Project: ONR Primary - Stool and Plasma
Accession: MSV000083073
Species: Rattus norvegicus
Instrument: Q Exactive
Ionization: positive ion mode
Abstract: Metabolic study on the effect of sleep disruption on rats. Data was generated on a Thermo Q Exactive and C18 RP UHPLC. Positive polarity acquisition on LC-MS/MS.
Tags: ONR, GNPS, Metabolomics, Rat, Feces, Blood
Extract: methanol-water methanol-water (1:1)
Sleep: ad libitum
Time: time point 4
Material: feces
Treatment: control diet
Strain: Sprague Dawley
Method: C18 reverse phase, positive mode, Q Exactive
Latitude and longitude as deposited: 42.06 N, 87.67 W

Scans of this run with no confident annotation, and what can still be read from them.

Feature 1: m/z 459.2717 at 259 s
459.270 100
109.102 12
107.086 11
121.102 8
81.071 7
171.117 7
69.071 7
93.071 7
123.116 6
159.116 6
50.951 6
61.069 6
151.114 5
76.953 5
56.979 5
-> Best ion formula, uncertain: C25H40NaO6+.
Fragment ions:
  m/z 69.071 C5H9+
  m/z 81.071 C6H9+
  m/z 93.071 C7H9+
  m/z 107.086 C8H11+
  m/z 109.102 C8H13+
  m/z 121.102 C9H13+
  m/z 171.117 C13H15+
  m/z 459.270 C25H40NaO6+ (precursor)

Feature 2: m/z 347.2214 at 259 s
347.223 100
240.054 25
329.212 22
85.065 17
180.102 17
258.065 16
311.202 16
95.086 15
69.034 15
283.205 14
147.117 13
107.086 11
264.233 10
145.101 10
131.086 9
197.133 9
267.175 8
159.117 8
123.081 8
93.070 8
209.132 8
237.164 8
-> Composition C21H31O4+; not identified further.
Fragment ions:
  m/z 69.034 C4H5O+
  m/z 85.065 C5H9O+
  m/z 93.070 C7H9+
  m/z 95.086 C7H11+
  m/z 107.086 C8H11+
  m/z 123.081 C8H11O+
  m/z 131.086 C10H11+
  m/z 145.101 C11H13+
  m/z 147.117 C11H15+
  m/z 159.117 C12H15+
  m/z 197.133 C15H17+
  m/z 237.164 C18H21+
  m/z 267.175 C19H23O+
  m/z 311.202 C21H27O2+
  m/z 329.212 C21H29O3+
  m/z 347.223 C21H31O4+ (precursor)
Chance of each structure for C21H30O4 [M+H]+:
  CC(=O)C1CCC2C3=CC(=O)C4CC(O)C(O)CC4(C)C3CCC12C, p=13%
  CC(=O)C1CCC2C3C(=O)C=C4CC(O)CCC4(C)C3C(O)CC12C, p=5%
  something else, p=82%

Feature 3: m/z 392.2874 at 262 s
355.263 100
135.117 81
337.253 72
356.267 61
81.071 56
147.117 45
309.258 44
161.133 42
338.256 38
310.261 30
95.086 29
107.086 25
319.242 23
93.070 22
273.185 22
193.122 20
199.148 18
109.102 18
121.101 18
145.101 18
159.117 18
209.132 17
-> Likely 12-Ketolithocholic acid, CC(CCC(=O)O)C1CCC2C3CCC4CC(O)CCC4(C)C3CC(=O)C12C or a close isomer (C24H38O4, [M+H]+). Class: Steroids and steroid derivatives. The selected precursor is its M+1 isotope peak.

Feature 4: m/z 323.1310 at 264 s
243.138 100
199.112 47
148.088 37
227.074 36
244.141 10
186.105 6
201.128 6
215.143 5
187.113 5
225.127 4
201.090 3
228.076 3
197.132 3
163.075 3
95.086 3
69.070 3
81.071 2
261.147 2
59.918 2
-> Candidate ion formulas, none certain: C17H23O4S+ (80% of fragment height). Top candidate: [M+H]+ of C17H22O4S. If C17H23O4S+: main product ions: 243.138 C16H19O2+, 227.074 C11H15O3S+, 215.143 C15H19O+, 201.128 C14H17O+, 199.112 C14H15O+, 187.113 C13H15O+.

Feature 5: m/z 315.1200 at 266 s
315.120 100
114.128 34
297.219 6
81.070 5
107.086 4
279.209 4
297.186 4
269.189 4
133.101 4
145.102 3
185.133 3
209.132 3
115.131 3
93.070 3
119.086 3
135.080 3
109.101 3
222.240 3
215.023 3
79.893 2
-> Best ion formula, uncertain: C16H20NaO5+. Another ion of the same compound would help confirm this.

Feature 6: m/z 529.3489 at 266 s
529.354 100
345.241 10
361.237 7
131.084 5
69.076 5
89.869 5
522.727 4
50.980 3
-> Best ion formula, uncertain: C30H50NaO6+. This scan alone may not settle the call.
Fragment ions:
  m/z 345.241 C20H34NaO3+
  m/z 361.237 C20H34NaO4+
  m/z 529.354 C30H50NaO6+ (precursor)

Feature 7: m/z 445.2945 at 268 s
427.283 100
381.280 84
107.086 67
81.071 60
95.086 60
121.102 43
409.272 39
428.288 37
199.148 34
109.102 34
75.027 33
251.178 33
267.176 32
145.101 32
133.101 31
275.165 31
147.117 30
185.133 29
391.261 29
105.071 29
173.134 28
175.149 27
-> Composition C27H41O5+; not identified further.
Fragment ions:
  m/z 81.071 C6H9+
  m/z 95.086 C7H11+
  m/z 105.071 C8H9+
  m/z 107.086 C8H11+
  m/z 109.102 C8H13+
  m/z 121.102 C9H13+
  m/z 133.101 C10H13+
  m/z 145.101 C11H13+
  m/z 147.117 C11H15+
  m/z 175.149 C13H19+
  m/z 185.133 C14H17+
  m/z 199.148 C15H19+
  m/z 267.176 C19H23O+
  m/z 275.165 C17H23O3+
  m/z 381.280 C26H37O2+

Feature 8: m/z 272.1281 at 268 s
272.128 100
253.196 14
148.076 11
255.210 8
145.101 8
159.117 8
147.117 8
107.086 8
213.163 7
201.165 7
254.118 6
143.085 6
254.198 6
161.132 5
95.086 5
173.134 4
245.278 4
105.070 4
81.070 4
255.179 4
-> Likely formula C16H17NO3 ([M+H]+, ion C16H18NO3+). This scan alone may not settle the call.
Fragment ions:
  m/z 81.070 C6H9+
  m/z 95.086 C7H11+
  m/z 105.070 C8H9+
  m/z 107.086 C8H11+
  m/z 143.085 C11H11+
  m/z 145.101 C11H13+
  m/z 147.117 C11H15+
  m/z 148.076 C9H10NO+
  m/z 159.117 C12H15+
  m/z 173.134 C13H17+
  m/z 254.118 C16H16NO2+
  m/z 272.128 C16H18NO3+ (precursor)
